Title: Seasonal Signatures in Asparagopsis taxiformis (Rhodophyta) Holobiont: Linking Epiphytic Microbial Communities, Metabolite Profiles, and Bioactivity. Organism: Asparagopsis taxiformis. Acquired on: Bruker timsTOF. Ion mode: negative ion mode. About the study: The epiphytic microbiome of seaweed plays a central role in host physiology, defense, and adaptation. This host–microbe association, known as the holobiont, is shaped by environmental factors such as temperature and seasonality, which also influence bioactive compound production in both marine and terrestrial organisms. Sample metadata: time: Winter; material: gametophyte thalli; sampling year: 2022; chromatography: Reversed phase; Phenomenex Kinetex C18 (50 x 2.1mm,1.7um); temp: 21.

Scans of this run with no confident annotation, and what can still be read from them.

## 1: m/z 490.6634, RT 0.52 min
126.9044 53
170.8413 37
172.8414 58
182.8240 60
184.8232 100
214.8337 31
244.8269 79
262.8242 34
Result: Reads as inorganic or metal-containing ion. (p = 0.80)

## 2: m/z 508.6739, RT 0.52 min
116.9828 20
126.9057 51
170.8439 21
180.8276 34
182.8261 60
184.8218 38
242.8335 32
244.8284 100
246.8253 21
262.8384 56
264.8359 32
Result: Reads as inorganic or metal-containing ion. (p = 0.80)

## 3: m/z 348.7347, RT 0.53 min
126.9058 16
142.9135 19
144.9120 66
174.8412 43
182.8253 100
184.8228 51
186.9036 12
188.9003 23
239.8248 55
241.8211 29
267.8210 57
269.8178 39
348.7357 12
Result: Reads as inorganic or metal-containing ion. (p = 0.80)
